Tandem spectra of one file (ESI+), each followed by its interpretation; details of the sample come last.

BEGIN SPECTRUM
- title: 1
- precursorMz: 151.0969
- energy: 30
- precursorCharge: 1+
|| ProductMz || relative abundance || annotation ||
|| 82.9346 || 2.13 ||  ||
|| 89.0599 || 100.00 || C4H9O2+ (loss of C2H6O2) ||
|| 91.0545 || 2.10 ||  ||
|| 151.0967 || 4.03 || precursor ||
END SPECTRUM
Ion C6H15O4+, likely [M+H]+ of C6H14O4; structure open. tR 2.2 min.
Possible structures for C6H14O4 [M+H]+ (probability): 0.41 Triethylene glycol, OCCOCCOCCO | 0.59 other

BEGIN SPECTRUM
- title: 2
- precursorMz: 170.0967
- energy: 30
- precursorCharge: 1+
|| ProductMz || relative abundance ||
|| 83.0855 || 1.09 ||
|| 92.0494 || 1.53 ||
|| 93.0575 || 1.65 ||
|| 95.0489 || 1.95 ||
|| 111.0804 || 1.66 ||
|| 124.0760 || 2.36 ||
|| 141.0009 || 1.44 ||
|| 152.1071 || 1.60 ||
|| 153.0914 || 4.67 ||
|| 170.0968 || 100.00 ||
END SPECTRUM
Composition C12H12N+; not identified further. tR 2.2 min.

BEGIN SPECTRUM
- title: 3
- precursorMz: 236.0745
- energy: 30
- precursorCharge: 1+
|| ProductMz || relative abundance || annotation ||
|| 141.0007 || 11.93 || C6H5O2S+ (piece *S(=O)(=O)c1ccccc1) ||
|| 190.0873 || 12.06 || C11H12NO2+ (loss of CH2S) ||
|| 197.1722 || 12.13 ||  ||
|| 197.1932 || 12.90 ||  ||
|| 218.0815 || 39.55 ||  ||
|| 219.0481 || 100.00 || C12H11O2S+ (loss of NH3) ||
END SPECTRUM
[M+NH4]+ of C12H10O2S, probably Diphenylsulfone, O=S(=O)(c1ccccc1)c1ccccc1. tR 2.3 min.
Possible structures for C12H10O2S [M+NH4]+ (probability): 0.88 Diphenylsulfone, O=S(=O)(c1ccccc1)c1ccccc1 | 0.12 other

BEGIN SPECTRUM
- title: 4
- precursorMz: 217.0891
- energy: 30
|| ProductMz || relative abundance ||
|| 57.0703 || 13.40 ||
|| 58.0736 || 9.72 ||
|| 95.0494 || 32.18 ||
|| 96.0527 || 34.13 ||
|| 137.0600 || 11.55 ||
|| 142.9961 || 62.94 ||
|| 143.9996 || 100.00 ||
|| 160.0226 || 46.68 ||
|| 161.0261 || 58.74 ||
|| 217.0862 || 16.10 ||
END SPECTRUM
Probably not a sample metabolite as such: magnesium adduct ion, MgC4H16N3O4Na+. tR 2.2 min.

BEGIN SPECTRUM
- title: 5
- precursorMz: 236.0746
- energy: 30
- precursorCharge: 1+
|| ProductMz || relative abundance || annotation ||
|| 55.0314 || 4.50 ||  ||
|| 89.0606 || 4.23 ||  ||
|| 95.1312 || 4.23 ||  ||
|| 130.0064 || 4.38 ||  ||
|| 141.0007 || 18.25 || C6H5O2S+ (loss of C6H9N) ||
|| 190.0869 || 9.28 || C11H12NO2+ (loss of CH2S) ||
|| 197.1577 || 9.38 ||  ||
|| 197.1784 || 9.80 ||  ||
|| 218.0816 || 31.42 ||  ||
|| 219.0483 || 100.00 || C12H11O2S+ (loss of NH3) ||
END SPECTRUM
Best ion formula, uncertain: C12H14NO2S+. A better scan would help confirm this. tR 2.2 min.

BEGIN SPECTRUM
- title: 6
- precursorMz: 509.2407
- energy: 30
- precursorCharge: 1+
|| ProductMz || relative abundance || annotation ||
|| 164.0707 || 3.65 ||  ||
|| 231.1137 || 11.02 || C13H15N2O2+ ||
|| 234.0766 || 26.22 || C12H12NO4+ ||
|| 255.1141 || 3.98 ||  ||
|| 283.1075 || 20.31 || C16H15N2O3+ ||
|| 341.1118 || 2.80 ||  ||
|| 391.1549 || 3.67 ||  ||
|| 404.1612 || 59.52 || C23H22N3O4+ ||
|| 446.1736 || 7.07 ||  ||
|| 464.1830 || 100.00 || C25H26N3O6+ (loss of C2H7N) ||
END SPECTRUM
Best ion formula, uncertain: C27H33N4O6+. tR 2.1 min.

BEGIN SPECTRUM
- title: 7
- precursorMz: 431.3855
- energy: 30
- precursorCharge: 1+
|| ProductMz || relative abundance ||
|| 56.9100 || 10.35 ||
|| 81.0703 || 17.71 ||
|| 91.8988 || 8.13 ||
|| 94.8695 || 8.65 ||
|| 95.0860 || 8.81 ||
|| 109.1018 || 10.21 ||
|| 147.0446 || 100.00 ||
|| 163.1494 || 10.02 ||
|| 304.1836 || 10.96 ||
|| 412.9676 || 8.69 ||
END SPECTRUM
Best ion formula, uncertain: C24H51N2O4+. A better scan would help confirm this. tR 2.0 min.

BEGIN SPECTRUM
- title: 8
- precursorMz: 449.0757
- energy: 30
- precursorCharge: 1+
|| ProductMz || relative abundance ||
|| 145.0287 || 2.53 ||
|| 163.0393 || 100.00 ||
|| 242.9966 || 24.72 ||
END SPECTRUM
Tentative formulas, best first: C20H18ClN2O8+ 0.16. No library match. tR 2.1 min.

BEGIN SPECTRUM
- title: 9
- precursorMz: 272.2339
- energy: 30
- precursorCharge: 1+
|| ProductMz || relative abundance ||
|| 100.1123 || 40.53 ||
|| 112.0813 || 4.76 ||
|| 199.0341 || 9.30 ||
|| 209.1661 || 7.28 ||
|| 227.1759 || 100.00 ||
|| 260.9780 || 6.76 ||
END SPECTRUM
Mass differences fit C2H7N to 227.1759. Tentative formulas, best first: C14H30N3O2+ 0.63. Top candidate: [M+H]+ of C14H29N3O2. Assuming C14H30N3O2+: peaks explained: 227.1759 C12H23N2O2+, 209.1661 C12H21N2O+, 100.1123 C6H14N+. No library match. tR 2.1 min.

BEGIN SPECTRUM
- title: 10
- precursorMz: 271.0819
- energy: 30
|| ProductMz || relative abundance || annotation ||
|| 127.0393 || 100.00 || C6H7O3+ ||
|| 154.0507 || 2.24 ||  ||
|| 168.1028 || 3.07 ||  ||
|| 225.1243 || 10.69 ||  ||
|| 238.1111 || 2.15 ||  ||
|| 256.1222 || 5.87 ||  ||
END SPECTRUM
Ion C12H15O7+, likely [M+H]+ of C12H14O7; structure open. A better scan would help confirm this. tR 2.2 min.

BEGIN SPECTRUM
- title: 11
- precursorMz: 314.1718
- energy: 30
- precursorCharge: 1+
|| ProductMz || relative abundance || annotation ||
|| 95.9767 || 3.28 ||  ||
|| 99.0445 || 4.41 || C5H7O2+ ||
|| 102.1023 || 3.11 ||  ||
|| 211.1085 || 52.26 || C10H15N2O3+ ||
|| 269.1140 || 100.00 || C12H17N2O5+ (loss of C2H7N) ||
END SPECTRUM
Composition C14H24N3O5+; not identified further. A better scan would help confirm this. tR 2.1 min.

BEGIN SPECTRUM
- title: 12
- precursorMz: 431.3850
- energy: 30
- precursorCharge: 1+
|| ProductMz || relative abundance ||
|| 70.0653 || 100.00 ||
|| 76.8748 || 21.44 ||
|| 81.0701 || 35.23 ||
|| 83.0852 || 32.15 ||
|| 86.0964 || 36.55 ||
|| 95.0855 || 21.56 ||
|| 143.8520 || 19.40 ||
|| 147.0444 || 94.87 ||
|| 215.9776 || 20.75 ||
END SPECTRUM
Low-mass fragments fit 95.0855 C7H11+, 86.0964 C5H12N+, 81.0701 C6H9+, 70.0653 C4H8N+. Often a marker: 86.0964 (leucine or isoleucine immonium), 70.0653 (proline immonium); isomers are possible. No formula scored well. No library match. tR 2.2 min.

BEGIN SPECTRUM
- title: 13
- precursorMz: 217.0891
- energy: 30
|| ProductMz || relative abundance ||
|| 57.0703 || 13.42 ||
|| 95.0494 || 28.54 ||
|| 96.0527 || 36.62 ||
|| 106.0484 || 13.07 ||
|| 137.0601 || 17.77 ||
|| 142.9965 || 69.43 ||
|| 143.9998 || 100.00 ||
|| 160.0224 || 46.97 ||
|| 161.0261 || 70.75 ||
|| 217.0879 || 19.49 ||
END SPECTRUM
Probably not a sample metabolite as such: magnesium adduct ion, MgC4H16N3O4Na+. tR 2.3 min.

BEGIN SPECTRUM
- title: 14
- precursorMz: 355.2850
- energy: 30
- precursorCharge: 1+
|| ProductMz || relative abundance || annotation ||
|| 67.0544 || 37.70 || C5H7+ ||
|| 69.0700 || 31.03 || C5H9+ ||
|| 81.0701 || 67.04 || C6H9+ ||
|| 95.0857 || 64.16 || C7H11+ ||
|| 97.1014 || 32.91 || C7H13+ ||
|| 109.1013 || 51.66 || C8H13+ ||
|| 135.1169 || 30.86 || C10H15+ ||
|| 245.2270 || 81.10 || C18H29+ ||
|| 263.2374 || 100.00 || C18H31O+ (loss of C3H8O3) ||
|| 337.2739 || 46.24 || C21H37O3+ (loss of H2O) ||
END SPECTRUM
Ion C21H39O4+, likely [M+H]+ of C21H38O4; structure open. tR 2.1 min.

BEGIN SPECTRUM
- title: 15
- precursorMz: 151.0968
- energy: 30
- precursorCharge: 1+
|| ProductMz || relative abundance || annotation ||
|| 89.0599 || 100.00 || C4H9O2+ (loss of C2H6O2) ||
|| 107.0705 || 2.85 ||  ||
|| 151.0958 || 8.84 || precursor ||
END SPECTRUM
Ion C6H15O4+, likely [M+H]+ of C6H14O4; structure open. tR 2.2 min.
Possible structures for C6H14O4 [M+H]+ (probability): 0.41 Triethylene glycol, OCCOCCOCCO | 0.59 other

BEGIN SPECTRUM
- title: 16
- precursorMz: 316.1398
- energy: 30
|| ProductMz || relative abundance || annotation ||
|| 99.0444 || 67.63 || C5H7O2+ ||
|| 127.0394 || 100.00 || C6H7O3+ ||
|| 129.0270 || 12.86 ||  ||
|| 197.8379 || 17.04 ||  ||
|| 228.1228 || 13.82 || C11H18NO4+ (loss of C3H4O3) ||
|| 242.1055 || 12.49 ||  ||
|| 256.1176 || 64.70 ||  ||
|| 270.1328 || 14.23 ||  ||
|| 298.1227 || 19.77 ||  ||
END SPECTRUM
Best ion formula, uncertain: C14H22NO7+. tR 2.0 min.

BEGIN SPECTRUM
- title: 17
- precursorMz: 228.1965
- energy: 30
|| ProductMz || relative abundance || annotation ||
|| 55.0547 || 7.52 || C4H7+ ||
|| 81.0701 || 9.18 || C6H9+ ||
|| 83.0856 || 10.38 || C6H11+ ||
|| 95.0858 || 20.92 || C7H11+ ||
|| 100.1123 || 100.00 || C6H14N+ ||
|| 101.1157 || 82.47 ||  ||
|| 109.1013 || 14.73 || C8H13+ ||
|| 175.1488 || 12.24 || C13H19+ (loss of 2 H2O + NH3) ||
|| 193.1600 || 8.61 || C13H21O+ (loss of H2O + NH3) ||
|| 210.1686 || 52.38 ||  ||
END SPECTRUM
[M+H]+ of C13H25NO2; a weak lead is 13-aminotridec-8-enoic acid, NCCCCC=CCCCCCCC(=O)O or something close to it. The spectrum may be mixed. tR 2.1 min.
Possible structures for C13H25NO2 [M+H]+ (probability): 0.67 13-aminotridec-8-enoic acid, NCCCCC=CCCCCCCC(=O)O | 0.33 other

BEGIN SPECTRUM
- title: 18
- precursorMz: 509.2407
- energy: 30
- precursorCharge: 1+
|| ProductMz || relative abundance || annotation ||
|| 197.1775 || 6.80 || C10H21N4+ ||
|| 231.1126 || 7.14 || C13H15N2O2+ ||
|| 234.0767 || 22.06 || C12H12NO4+ ||
|| 255.1137 || 8.68 || C15H15N2O2+ ||
|| 257.1294 || 4.17 || C15H17N2O2+ ||
|| 283.1082 || 17.74 || C16H15N2O3+ ||
|| 391.1523 || 3.13 ||  ||
|| 404.1614 || 44.51 || C23H22N3O4+ ||
|| 446.1699 || 6.34 ||  ||
|| 464.1825 || 100.00 || C25H26N3O6+ (loss of C2H7N) ||
END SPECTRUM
Best ion formula, uncertain: C27H33N4O6+. tR 2.2 min.

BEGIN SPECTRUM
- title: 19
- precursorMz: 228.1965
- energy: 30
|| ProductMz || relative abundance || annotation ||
|| 67.0544 || 17.14 || C5H7+ ||
|| 81.0701 || 24.58 || C6H9+ ||
|| 83.0857 || 34.15 || C6H11+ ||
|| 95.0857 || 59.37 || C7H11+ ||
|| 97.1016 || 20.69 || C7H13+ ||
|| 100.1123 || 100.00 || C6H14N+ ||
|| 101.1157 || 86.98 ||  ||
|| 109.1014 || 41.81 || C8H13+ ||
|| 175.1486 || 46.24 || C13H19+ (loss of 2 H2O + NH3) ||
|| 210.1681 || 47.28 ||  ||
END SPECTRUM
Ion C13H26NO2+, likely [M+H]+ of C13H25NO2; structure open. tR 2.2 min.
Possible structures for C13H25NO2 [M+H]+ (probability): 0.42 13-aminotridec-8-enoic acid, NCCCCC=CCCCCCCC(=O)O | 0.58 other

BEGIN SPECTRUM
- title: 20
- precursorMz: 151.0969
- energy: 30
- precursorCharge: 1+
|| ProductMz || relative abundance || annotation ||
|| 52.9023 || 2.77 ||  ||
|| 85.0787 || 2.64 ||  ||
|| 89.0598 || 100.00 || C4H9O2+ (loss of C2H6O2) ||
|| 91.0542 || 2.97 ||  ||
|| 96.8563 || 2.44 ||  ||
END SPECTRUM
Ion C6H15O4+, likely [M+H]+ of C6H14O4; structure open. tR 2.0 min.
Possible structures for C6H14O4 [M+H]+ (probability): 0.41 Triethylene glycol, OCCOCCOCCO | 0.59 other

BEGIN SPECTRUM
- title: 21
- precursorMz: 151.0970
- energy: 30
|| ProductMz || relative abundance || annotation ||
|| 89.0599 || 100.00 || C4H9O2+ (piece *CCOCCO) ||
|| 91.0544 || 2.78 ||  ||
|| 123.0810 || 2.12 ||  ||
|| 133.0868 || 2.21 ||  ||
|| 151.0974 || 2.74 || precursor ||
END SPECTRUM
[M+H]+ of C6H14O4, probably Triethylene glycol, OCCOCCOCCO. Class: Organooxygen compounds. tR 2.3 min.
Possible structures for C6H14O4 [M+H]+ (probability): 0.81 Triethylene glycol, OCCOCCOCCO | 0.19 other

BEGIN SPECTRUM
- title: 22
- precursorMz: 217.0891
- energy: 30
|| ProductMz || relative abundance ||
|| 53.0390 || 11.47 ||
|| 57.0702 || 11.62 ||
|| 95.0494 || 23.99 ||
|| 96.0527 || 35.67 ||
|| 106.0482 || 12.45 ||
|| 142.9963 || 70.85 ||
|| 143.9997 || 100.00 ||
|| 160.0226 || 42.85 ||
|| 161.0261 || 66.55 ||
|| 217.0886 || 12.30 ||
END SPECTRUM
Probably not a sample metabolite as such: magnesium adduct ion, MgC4H16N3O4Na+. tR 2.1 min.

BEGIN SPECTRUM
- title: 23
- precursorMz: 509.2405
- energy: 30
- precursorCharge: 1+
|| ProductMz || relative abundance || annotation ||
|| 164.0704 || 9.13 || C9H10NO2+ ||
|| 231.1129 || 5.85 || C13H15N2O2+ ||
|| 234.0768 || 24.51 || C12H12NO4+ ||
|| 255.1129 || 7.54 || C15H15N2O2+ ||
|| 283.1085 || 18.68 || C16H15N2O3+ ||
|| 391.1522 || 6.21 ||  ||
|| 404.1612 || 55.52 || C23H22N3O4+ ||
|| 420.1939 || 2.45 ||  ||
|| 446.1722 || 6.36 || C25H24N3O5+ (loss of C2H9NO) ||
|| 464.1827 || 100.00 || C25H26N3O6+ (loss of C2H7N) ||
END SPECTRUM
Best ion formula, uncertain: C27H33N4O6+. tR 2.2 min.

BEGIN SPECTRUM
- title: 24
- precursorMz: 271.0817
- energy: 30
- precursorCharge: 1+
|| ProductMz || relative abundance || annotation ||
|| 72.0810 || 6.37 ||  ||
|| 126.0554 || 2.64 ||  ||
|| 127.0393 || 100.00 || C6H7O3+ ||
|| 154.0503 || 2.31 ||  ||
|| 225.1237 || 13.18 ||  ||
|| 256.1211 || 6.85 ||  ||
|| 271.0801 || 5.59 || precursor ||
END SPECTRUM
Ion C12H15O7+, likely [M+H]+ of C12H14O7; structure open. A better scan would help confirm this. tR 2.2 min.

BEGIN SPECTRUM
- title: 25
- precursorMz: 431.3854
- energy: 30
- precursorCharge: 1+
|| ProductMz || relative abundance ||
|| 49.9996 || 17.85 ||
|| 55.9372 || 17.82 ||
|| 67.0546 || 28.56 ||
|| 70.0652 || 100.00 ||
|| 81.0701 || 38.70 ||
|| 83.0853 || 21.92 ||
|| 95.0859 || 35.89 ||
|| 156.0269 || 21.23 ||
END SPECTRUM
Tentative formulas, best first: C24H51N2O4+ 0.90. Assuming C24H51N2O4+: fragment formulas: 95.0859 C7H11+, 83.0853 C6H11+, 81.0701 C6H9+, 70.0652 C4H8N+, 67.0546 C5H7+. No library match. tR 2.2 min.

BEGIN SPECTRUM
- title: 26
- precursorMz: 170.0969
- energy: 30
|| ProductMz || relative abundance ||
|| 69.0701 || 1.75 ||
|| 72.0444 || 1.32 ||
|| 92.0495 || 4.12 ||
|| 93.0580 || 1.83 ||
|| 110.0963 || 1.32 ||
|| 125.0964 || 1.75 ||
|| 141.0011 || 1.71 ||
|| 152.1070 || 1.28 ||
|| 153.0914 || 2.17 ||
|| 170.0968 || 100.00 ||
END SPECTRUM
Composition C12H12N+; not identified further. tR 2.3 min.

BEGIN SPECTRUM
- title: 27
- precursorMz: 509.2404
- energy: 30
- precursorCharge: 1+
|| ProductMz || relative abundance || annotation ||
|| 164.0708 || 3.09 ||  ||
|| 231.1135 || 4.82 || C13H15N2O2+ ||
|| 234.0761 || 25.34 || C12H12NO4+ ||
|| 255.1135 || 6.13 || C15H15N2O2+ ||
|| 283.1074 || 18.18 ||  ||
|| 298.7871 || 3.13 ||  ||
|| 404.1609 || 51.46 || C23H22N3O4+ ||
|| 412.8286 || 2.76 ||  ||
|| 446.1717 || 3.64 ||  ||
|| 464.1825 || 100.00 || C25H26N3O6+ (loss of C2H7N) ||
END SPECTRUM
Best ion formula, uncertain: C27H33N4O6+. tR 2.0 min.

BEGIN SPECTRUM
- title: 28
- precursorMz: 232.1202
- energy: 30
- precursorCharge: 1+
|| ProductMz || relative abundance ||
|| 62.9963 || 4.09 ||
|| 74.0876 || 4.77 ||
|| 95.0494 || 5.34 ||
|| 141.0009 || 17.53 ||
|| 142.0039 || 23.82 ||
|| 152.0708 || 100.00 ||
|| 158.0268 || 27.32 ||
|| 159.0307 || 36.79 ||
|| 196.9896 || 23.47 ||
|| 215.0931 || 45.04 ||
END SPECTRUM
Mass differences fit NH3 to 215.0931. Low-mass fragments fit 95.0494 C6H7O+. No formula scored well. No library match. tR 2.2 min.

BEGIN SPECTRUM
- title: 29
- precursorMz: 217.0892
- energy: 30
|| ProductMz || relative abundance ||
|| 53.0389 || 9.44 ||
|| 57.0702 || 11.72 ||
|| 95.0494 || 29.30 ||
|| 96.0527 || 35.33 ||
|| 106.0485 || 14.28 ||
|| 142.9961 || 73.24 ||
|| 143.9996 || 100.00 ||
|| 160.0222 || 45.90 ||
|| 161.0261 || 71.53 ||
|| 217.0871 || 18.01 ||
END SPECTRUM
Probably not a sample metabolite as such: magnesium adduct ion, MgC4H16N3O4Na+. tR 2.2 min.

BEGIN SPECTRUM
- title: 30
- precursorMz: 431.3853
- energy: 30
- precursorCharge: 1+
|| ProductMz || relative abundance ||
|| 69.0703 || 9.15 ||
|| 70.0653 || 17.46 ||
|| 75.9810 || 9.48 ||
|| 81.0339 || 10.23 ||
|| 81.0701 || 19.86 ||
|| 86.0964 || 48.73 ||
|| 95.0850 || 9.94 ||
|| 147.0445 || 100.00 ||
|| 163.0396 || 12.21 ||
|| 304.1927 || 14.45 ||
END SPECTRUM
Best ion formula, uncertain: C24H51N2O4+. A better scan would help confirm this. tR 2.1 min.

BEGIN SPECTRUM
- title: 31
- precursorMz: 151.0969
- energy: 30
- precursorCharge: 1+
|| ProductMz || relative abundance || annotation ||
|| 89.0599 || 100.00 || C4H9O2+ (loss of C2H6O2) ||
|| 95.0855 || 2.57 ||  ||
|| 107.0701 || 4.07 || C4H11O3+ (loss of C2H4O) ||
|| 119.0599 || 2.30 ||  ||
END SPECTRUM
[M+H]+ of C6H14O4; best candidate, uncertain: Triethylene glycol, OCCOCCOCCO. Class: Organooxygen compounds. tR 2.1 min.
Possible structures for C6H14O4 [M+H]+ (probability): 0.52 Triethylene glycol, OCCOCCOCCO | 0.48 other

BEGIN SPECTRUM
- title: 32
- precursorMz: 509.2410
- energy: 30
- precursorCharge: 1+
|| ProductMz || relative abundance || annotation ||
|| 231.1125 || 8.12 || C13H15N2O2+ ||
|| 234.0762 || 20.12 || C12H12NO4+ ||
|| 255.1140 || 3.76 ||  ||
|| 257.1287 || 6.37 || C15H17N2O2+ ||
|| 283.1079 || 18.35 || C16H15N2O3+ ||
|| 391.1535 || 5.91 ||  ||
|| 404.1602 || 49.66 ||  ||
|| 446.1699 || 6.46 ||  ||
|| 464.1826 || 100.00 || C25H26N3O6+ (loss of C2H7N) ||
|| 464.2577 || 3.46 ||  ||
END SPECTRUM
Best ion formula, uncertain: C27H33N4O6+. tR 2.3 min.

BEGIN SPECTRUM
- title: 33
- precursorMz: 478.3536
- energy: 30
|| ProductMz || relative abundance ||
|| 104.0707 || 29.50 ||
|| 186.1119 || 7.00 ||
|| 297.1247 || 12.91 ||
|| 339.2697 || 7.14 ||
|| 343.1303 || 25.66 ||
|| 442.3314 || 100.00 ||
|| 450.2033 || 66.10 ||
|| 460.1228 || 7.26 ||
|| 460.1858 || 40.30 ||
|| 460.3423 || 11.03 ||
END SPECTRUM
Ion C28H48NO5+, likely [M+H]+ of C28H47NO5; structure open. tR 2.0 min.

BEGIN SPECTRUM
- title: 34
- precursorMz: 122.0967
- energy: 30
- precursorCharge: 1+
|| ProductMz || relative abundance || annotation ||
|| 79.0544 || 1.21 || C6H7+ (loss of C2H5N) ||
|| 107.0730 || 0.64 || C7H9N+• ||
|| 122.0967 || 100.00 || precursor ||
END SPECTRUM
Ion C8H12N+, likely [M+H]+ of C8H11N; structure open. A better scan would help confirm this. tR 2.1 min.
Possible structures for C8H11N [M+H]+ (probability): 0.37 2,4,6-Trimethylpyridine, Cc1cc(C)nc(C)c1 | 0.06 2,6-Xylidine, Cc1cccc(C)c1N | 0.57 other

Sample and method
Species: Homo sapiens
Mass spectrometer: Thermo Q Exactive Plus Orbitrap
Sample: time: time point 10; material: jejunum lumen supernatant; method: HILIC, positive mode; factor: Time point 10
Dataset: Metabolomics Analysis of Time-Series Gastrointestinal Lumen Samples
